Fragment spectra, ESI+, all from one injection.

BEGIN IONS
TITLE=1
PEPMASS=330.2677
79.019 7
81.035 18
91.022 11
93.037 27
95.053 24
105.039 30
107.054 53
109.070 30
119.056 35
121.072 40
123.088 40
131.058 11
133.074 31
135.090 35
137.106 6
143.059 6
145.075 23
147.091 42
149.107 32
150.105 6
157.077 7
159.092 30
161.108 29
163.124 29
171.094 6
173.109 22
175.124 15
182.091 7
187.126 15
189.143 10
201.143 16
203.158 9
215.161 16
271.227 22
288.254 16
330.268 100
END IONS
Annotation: Low-mass fragments fit 163.124 C10H15N2+, 161.108 C10H13N2+. Elutes at 459 s.

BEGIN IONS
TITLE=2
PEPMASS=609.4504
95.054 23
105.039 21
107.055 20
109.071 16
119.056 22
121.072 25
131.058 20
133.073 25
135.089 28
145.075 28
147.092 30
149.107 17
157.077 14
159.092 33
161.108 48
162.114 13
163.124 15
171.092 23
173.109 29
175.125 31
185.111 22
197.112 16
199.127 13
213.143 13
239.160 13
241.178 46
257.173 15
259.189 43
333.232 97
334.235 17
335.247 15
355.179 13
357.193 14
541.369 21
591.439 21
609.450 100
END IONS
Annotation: Precursor loses H2O to 591.439. Low-mass fragments fit 171.092 C11H11N2+, 149.107 C9H13N2+. Elutes at 478 s.

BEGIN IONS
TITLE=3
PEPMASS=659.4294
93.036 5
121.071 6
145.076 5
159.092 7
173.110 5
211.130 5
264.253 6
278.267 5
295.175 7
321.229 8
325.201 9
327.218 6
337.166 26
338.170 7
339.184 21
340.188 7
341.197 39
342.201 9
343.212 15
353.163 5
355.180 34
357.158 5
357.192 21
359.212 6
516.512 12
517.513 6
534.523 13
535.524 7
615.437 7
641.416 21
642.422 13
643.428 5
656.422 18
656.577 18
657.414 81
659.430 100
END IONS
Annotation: Ion formula probably C40H60NaO6+. This scan alone may not settle the call. Elutes at 485 s.

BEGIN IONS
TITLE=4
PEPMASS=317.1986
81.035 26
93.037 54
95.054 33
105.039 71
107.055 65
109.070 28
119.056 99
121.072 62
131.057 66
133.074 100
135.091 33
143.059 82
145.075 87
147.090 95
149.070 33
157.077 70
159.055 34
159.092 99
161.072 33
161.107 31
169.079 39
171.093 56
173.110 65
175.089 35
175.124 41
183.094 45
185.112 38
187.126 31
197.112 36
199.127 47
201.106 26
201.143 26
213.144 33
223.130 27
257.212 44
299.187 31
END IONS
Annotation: Precursor loses H2O to 299.187. Low-mass fragments fit 161.107 C10H13N2+. Elutes at 487 s.

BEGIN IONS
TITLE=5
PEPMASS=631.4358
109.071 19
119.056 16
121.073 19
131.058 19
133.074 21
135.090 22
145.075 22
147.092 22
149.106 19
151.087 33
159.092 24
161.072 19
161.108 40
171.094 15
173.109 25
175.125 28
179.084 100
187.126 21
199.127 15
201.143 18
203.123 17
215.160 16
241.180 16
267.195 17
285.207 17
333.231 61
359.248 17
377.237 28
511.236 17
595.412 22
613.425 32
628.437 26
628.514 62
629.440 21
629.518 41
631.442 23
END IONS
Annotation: Precursor loses H2O to 613.425, 2 H2O to 595.412. Low-mass fragments fit 151.087 C8H11N2O+. Elutes at 492 s.

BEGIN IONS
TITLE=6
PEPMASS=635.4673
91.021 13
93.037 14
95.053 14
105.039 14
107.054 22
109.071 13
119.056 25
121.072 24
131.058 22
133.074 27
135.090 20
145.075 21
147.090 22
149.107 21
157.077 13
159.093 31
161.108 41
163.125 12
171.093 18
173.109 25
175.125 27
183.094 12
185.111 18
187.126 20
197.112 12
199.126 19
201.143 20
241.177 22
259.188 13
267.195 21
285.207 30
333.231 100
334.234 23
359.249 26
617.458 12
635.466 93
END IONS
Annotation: Low-mass fragments fit 161.108 C10H13N2+, 157.077 C10H9N2+. Elutes at 493 s.

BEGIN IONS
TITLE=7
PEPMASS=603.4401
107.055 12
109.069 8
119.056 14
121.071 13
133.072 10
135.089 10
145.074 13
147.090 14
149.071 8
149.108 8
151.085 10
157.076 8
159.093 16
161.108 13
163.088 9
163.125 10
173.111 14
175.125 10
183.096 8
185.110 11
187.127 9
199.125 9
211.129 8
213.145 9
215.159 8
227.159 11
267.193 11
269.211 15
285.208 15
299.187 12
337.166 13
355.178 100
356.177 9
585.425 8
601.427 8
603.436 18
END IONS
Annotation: Low-mass fragments fit 161.108 C10H13N2+, 157.076 C10H9N2+, 149.108 C9H13N2+. Elutes at 501 s.

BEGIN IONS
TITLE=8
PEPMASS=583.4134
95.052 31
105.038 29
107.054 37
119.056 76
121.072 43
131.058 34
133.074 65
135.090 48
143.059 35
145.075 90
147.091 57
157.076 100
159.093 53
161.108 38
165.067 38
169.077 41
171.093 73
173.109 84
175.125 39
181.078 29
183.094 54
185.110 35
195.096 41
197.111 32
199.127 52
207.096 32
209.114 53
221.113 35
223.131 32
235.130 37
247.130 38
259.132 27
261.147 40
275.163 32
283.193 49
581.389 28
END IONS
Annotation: Low-mass fragments fit 161.108 C10H13N2+, 157.076 C10H9N2+. Elutes at 509 s.

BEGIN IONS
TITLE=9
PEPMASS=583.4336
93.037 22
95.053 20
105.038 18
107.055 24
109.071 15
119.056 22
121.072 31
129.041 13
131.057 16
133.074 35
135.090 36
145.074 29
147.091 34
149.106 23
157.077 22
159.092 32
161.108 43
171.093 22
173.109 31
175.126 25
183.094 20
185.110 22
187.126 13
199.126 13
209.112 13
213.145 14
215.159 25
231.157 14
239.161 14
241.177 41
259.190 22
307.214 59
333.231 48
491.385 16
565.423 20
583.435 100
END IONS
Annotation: Precursor loses H2O to 565.423. Elutes at 512 s.

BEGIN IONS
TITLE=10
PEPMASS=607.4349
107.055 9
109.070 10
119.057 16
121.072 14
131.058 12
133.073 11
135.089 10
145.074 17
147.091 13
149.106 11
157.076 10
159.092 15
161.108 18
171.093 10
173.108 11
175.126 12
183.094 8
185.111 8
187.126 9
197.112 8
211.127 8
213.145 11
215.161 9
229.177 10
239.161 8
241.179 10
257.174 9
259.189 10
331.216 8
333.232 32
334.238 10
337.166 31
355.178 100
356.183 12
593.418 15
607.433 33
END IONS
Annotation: Low-mass fragments fit 157.076 C10H9N2+. Elutes at 513 s.

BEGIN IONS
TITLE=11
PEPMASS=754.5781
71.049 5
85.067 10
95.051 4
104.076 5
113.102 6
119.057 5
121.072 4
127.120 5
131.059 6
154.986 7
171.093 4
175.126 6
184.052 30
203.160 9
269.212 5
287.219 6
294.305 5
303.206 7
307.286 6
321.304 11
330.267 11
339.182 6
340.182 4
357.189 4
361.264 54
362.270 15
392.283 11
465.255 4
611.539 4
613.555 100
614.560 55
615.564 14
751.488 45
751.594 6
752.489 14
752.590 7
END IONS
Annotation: Ion formula probably C43H81NO7P+. Elutes at 516 s.
Assigned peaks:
- 71.049 C4H7O+
- 269.212 C16H29O3+
- 611.539 C41H71O3+
- 613.555 C41H73O3+

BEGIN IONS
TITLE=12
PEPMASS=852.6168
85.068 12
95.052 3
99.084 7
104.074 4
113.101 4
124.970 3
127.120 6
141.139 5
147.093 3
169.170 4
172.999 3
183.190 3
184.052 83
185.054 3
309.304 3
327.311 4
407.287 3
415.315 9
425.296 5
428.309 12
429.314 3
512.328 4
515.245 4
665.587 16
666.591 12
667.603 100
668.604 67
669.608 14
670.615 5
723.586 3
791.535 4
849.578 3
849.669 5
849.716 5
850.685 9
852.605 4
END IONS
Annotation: Ion formula probably C48H87NO9P+. Elutes at 518 s.
Assigned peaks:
- 665.587 C45H77O3+
- 667.603 C45H79O3+
- 670.615 C44H80NO3+
- 852.605 precursor

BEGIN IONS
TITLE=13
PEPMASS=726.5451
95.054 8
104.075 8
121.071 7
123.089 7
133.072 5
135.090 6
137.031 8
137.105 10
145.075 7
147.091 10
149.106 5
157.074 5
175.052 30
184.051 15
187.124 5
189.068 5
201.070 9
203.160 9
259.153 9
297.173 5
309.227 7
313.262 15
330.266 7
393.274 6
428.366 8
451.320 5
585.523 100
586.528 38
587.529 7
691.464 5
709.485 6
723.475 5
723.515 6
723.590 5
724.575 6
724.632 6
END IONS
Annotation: Ion C41H77NO7P+, likely [M+H]+ of C41H76NO7P; structure open. Likely class: Glycerophospholipids. Elutes at 521 s.
Assigned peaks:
- 175.052 C7H12O3P+
- 189.068 C8H14O3P+
- 201.070 C16H9+
- 585.523 C39H69O3+

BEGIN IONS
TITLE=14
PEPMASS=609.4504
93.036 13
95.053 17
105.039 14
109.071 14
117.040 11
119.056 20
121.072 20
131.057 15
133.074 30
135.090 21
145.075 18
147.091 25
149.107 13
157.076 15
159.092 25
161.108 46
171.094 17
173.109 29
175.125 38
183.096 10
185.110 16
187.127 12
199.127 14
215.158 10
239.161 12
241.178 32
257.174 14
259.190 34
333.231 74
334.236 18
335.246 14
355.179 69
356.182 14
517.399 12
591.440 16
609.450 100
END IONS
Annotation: Low-mass fragments fit 157.076 C10H9N2+, 149.107 C9H13N2+. Elutes at 522 s.

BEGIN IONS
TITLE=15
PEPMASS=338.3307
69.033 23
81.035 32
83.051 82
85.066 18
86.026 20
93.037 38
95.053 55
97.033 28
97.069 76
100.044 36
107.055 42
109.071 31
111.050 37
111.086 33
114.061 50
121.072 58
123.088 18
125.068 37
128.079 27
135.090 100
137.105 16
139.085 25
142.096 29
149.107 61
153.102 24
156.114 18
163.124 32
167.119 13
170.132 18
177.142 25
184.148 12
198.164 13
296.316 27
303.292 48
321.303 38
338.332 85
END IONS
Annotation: Precursor loses NH3 to 321.303. Elutes at 522 s.

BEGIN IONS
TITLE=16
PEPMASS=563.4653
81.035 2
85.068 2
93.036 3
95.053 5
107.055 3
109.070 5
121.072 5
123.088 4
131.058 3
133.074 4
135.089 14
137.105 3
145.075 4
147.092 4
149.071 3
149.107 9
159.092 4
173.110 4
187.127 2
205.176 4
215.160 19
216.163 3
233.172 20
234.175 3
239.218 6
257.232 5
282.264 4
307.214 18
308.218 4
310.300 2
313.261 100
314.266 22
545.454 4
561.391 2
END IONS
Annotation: Ranked ion formulas (unconfirmed): C30H63N2O7+ (44% of fragment height). Low-mass fragments fit 149.107 C9H13N2+. Elutes at 531 s.

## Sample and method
Organism: Sarcophyton glaucum
Instrument: maXis
Study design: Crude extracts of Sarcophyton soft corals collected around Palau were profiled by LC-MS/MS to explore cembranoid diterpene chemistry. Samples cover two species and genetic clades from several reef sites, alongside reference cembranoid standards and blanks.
Strain: S. glaucum clade F
Extract: dichloromethane-methanol (1:1)
Latitude and longitude as deposited: 7.27 N, 134.53 E
Method: C18 reverse phase, ESI positive, maXis
Setting: Short Drop-Off
Material: soft coral crude extract
Study: Sarcophyton coral samples from Palau
